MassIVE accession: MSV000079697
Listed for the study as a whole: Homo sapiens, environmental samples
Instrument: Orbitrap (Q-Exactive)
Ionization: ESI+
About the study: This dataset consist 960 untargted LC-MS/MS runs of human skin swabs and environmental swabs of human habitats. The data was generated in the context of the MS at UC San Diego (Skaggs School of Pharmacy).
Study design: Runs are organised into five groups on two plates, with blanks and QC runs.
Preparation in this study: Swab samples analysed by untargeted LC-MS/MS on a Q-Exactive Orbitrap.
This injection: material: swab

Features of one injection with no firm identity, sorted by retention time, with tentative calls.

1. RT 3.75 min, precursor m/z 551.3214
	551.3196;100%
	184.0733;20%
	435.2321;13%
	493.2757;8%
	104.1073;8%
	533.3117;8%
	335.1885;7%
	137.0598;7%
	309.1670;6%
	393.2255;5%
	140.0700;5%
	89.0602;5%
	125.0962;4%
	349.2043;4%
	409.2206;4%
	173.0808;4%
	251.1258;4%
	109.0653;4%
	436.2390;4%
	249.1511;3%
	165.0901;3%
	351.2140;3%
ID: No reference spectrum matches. No formula scored well. Neutral losses: H2O to 533.3117. By mass alone: 125.0962 C8H13O+, 109.0653 C7H9O+, 104.1073 C5H14NO+, 89.0602 C4H9O2+.

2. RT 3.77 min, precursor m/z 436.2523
	245.1380;100% = C12H21O5+
	231.1224;96% = C11H19O5+
	227.1275;94% = C12H19O4+
	401.2167;83% = C20H33O8+
	213.1119;78% = C11H17O4+
	189.1120;61% = C9H17O4+
	175.0964;54% = C8H15O4+
	125.0962;51% = C8H13O+
	83.0851;35% = C6H11+
	111.0807;29% = C7H11O+
	383.2063;27% = C20H31O7+
	97.1016;26% = C7H13+
	402.2202;25%
	157.0858;23% = C8H13O3+
	201.1120;22% = C10H17O4+
	246.1414;19%
	129.0547;15% = C6H9O3+
	232.1259;14%
	228.1309;14%
	147.0651;11% = C6H11O4+
	214.1151;11%
	107.0858;11% = C8H11+
ID: Best ion formula, uncertain: C20H38NO9+.

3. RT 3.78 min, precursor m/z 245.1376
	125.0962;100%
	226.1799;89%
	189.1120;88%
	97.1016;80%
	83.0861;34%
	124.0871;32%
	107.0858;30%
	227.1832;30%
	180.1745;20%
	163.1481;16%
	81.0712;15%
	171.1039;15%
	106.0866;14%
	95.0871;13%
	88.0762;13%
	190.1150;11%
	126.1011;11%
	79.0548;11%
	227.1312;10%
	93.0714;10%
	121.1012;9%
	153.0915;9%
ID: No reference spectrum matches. No formula scored well. Neutral losses: C6H10O5 to 83.0861. By mass alone: 153.0915 C9H13O2+, 125.0962 C8H13O+, 124.0871 C6H10N3+, 121.1012 C9H13+, 107.0858 C8H11+, 106.0866 C4H12NO2+, 97.1016 C7H13+, 88.0762 C4H10NO+, 83.0861 C6H11+, 79.0548 C6H7+.

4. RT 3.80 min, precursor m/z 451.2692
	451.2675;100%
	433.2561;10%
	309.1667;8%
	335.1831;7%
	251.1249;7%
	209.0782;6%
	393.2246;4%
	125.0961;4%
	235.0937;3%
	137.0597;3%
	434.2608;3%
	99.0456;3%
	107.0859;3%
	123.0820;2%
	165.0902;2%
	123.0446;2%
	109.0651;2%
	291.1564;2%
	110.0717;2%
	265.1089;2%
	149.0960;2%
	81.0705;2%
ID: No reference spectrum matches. No formula scored well. By mass alone: 149.0960 C10H13O+, 125.0961 C8H13O+, 123.0446 C7H7O2+, 109.0651 C7H9O+, 107.0859 C8H11+, 81.0705 C6H9+.

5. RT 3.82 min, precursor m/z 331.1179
	331.1171;100% = C18H19O6+ precursor
	167.0701;48% = C9H11O3+
	137.0596;46% = C8H9O2+
	288.0990;15% = C16H16O5+•
	251.1635;14%
	211.0751;13% = C14H11O2+
	271.0965;8% = C16H15O4+
	81.0705;8% = C6H9+
	183.0807;8% = C13H11O+
	233.1536;8%
	93.0703;7% = C7H9+
	95.0859;7% = C7H11+
	123.0821;7%
	107.0859;7% = C8H11+
	125.0963;6% = C8H13O+
	109.0664;6%
	149.0618;6%
	243.1018;6% = C15H15O3+
	228.0777;6% = C14H12O3+•
	99.0455;6%
	133.1013;6% = C10H13+
	173.1195;6%
ID: Ion C18H19O6+, likely [M+H]+ of C18H18O6; structure open. (p = 0.80)

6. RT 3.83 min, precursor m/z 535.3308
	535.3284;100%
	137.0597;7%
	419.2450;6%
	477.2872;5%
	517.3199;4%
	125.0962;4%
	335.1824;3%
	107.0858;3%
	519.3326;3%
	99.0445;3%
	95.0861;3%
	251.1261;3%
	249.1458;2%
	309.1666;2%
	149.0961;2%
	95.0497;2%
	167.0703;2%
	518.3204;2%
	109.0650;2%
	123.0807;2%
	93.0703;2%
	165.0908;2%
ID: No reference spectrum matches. No formula scored well. Neutral losses: H2O to 517.3199. By mass alone: 149.0961 C10H13O+, 125.0962 C8H13O+, 123.0807 C8H11O+, 109.0650 C7H9O+, 107.0858 C8H11+, 99.0445 C5H7O2+, 95.0861 C7H11+, 95.0497 C6H7O+, 93.0703 C7H9+.

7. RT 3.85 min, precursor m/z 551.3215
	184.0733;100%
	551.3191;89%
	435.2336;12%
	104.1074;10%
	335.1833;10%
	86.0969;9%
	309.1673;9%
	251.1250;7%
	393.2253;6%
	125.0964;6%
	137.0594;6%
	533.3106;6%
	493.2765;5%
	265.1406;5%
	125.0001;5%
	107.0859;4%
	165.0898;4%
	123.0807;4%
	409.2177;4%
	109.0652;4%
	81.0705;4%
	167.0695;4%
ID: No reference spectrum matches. No formula scored well. By mass alone: 125.0964 C8H13O+, 104.1074 C5H14NO+, 86.0969 C5H12N+.

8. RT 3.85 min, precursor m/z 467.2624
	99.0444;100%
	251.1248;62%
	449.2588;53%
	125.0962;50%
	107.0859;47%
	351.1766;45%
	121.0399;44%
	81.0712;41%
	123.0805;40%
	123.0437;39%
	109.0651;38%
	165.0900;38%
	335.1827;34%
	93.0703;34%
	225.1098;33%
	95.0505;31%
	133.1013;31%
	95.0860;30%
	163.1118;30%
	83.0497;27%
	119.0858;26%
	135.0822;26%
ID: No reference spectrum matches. No formula scored well. By mass alone: 163.1118 C11H15O+, 133.1013 C10H13+, 125.0962 C8H13O+, 123.0805 C8H11O+, 119.0858 C9H11+, 109.0651 C7H9O+, 107.0859 C8H11+, 99.0444 C5H7O2+, 95.0860 C7H11+, 93.0703 C7H9+, 83.0497 C5H7O+.

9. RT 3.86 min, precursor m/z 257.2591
	212.2008;100% = C13H26NO+
	257.2585;58% = C15H33N2O+ precursor
	213.2041;19%
	95.0860;4% = C7H11+
	81.0704;4%
	155.1429;4%
	99.0809;2%
	111.0808;2%
	86.0969;2%
	107.0858;2%
	121.1014;2%
	93.0704;2%
	119.0859;2%
	145.1014;2%
	105.0702;2%
	123.0806;2%
	97.0652;2%
	123.1169;2%
	135.1170;1%
	109.1014;1%
	201.1630;1%
	99.0445;1%
ID: Likely N-[3-(dimethylamino)propyl]decanamide, CCCCCCCCCC(=O)NCCCN(C)C (C15H32N2O, [M+H]+). (p = 0.77).
Possible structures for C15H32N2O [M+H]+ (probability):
- N-[3-(dimethylamino)propyl]decanamide, CCCCCCCCCC(=O)NCCCN(C)C, p=0.77
- other, p=0.23

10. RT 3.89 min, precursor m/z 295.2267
	277.2206;100%
	95.0860;67% = C7H11+
	125.0962;59% = C8H13O+
	93.0704;58% = C7H9+
	81.0704;57% = C6H9+
	107.0858;53% = C8H11+
	109.1015;47% = C8H13+
	99.0808;44% = C6H11O+
	121.1014;43% = C9H13+
	133.1012;40% = C10H13+
	109.0651;38% = C7H9O+
	123.0805;37% = C8H11O+
	151.1116;36% = C10H15O+
	97.1016;33% = C7H13+
	111.0808;31% = C7H11O+
	119.0871;30%
	99.0445;29% = C5H7O2+
	135.1169;29% = C10H15+
	147.0440;29%
	147.1168;29% = C11H15+
	79.0547;28% = C6H7+
	127.0754;28% = C7H11O2+
ID: The ion is C18H31O3+. (p = 1.00)

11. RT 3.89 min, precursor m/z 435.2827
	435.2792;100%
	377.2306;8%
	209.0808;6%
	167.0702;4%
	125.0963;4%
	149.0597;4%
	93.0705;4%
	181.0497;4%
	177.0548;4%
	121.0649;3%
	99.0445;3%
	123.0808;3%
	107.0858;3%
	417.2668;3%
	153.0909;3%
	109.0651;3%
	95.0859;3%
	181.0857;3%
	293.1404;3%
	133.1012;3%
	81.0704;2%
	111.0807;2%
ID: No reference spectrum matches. No formula scored well. By mass alone: 133.1012 C10H13+, 125.0963 C8H13O+, 123.0808 C8H11O+, 121.0649 C8H9O+, 111.0807 C7H11O+, 109.0651 C7H9O+, 107.0858 C8H11+, 99.0445 C5H7O2+, 95.0859 C7H11+, 93.0705 C7H9+, 81.0704 C6H9+.

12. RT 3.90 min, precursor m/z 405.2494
	387.2376;100% = C20H35O7+
	125.0962;99% = C8H13O+
	189.1120;85% = C9H17O4+
	97.1016;68% = C7H13+
	245.1380;49% = C12H21O5+
	227.1276;46% = C12H19O4+
	217.1432;42% = C11H21O4+
	107.0858;29% = C8H11+
	369.2274;28% = C20H33O6+
	388.2408;27%
	83.0861;20% = C6H11+
	153.0909;17% = C9H13O2+
	81.0704;17% = C6H9+
	143.1085;16%
	171.1016;14% = C9H15O3+
	135.0822;14%
	137.0598;14% = C8H9O2+
	79.0549;14% = C6H7+
	95.0870;12%
	93.0703;11% = C7H9+
	109.1014;11% = C8H13+
	109.0652;11% = C7H9O+
ID: Best ion formula, uncertain: C20H37O8+.

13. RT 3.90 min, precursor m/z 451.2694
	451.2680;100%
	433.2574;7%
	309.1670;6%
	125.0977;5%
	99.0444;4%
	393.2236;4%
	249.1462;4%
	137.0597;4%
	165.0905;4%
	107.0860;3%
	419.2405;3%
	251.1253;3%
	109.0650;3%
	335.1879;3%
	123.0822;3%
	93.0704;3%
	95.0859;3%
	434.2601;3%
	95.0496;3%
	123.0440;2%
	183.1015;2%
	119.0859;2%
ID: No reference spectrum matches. No formula scored well. By mass alone: 123.0440 C7H7O2+, 119.0859 C9H11+, 109.0650 C7H9O+, 107.0860 C8H11+, 99.0444 C5H7O2+, 95.0859 C7H11+, 95.0496 C6H7O+, 93.0704 C7H9+.

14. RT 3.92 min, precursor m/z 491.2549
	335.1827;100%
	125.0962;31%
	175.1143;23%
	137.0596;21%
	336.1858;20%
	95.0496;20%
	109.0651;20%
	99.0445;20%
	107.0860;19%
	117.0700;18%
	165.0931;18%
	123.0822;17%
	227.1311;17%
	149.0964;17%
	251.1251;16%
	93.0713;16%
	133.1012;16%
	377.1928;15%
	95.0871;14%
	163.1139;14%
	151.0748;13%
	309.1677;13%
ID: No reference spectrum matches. No formula scored well. By mass alone: 149.0964 C10H13O+, 133.1012 C10H13+, 125.0962 C8H13O+, 117.0700 C9H9+, 109.0651 C7H9O+, 107.0860 C8H11+, 99.0445 C5H7O2+, 95.0496 C6H7O+.

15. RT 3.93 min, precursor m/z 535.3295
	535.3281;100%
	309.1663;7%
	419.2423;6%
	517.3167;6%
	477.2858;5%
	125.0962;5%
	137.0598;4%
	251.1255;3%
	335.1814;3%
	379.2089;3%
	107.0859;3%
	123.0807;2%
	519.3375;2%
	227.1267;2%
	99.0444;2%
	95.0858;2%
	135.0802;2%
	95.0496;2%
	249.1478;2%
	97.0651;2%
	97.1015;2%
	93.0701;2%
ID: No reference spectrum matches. No formula scored well. By mass alone: 135.0802 C9H11O+, 125.0962 C8H13O+, 123.0807 C8H11O+, 107.0859 C8H11+, 99.0444 C5H7O2+, 97.1015 C7H13+, 97.0651 C6H9O+, 95.0858 C7H11+, 95.0496 C6H7O+, 93.0701 C7H9+.
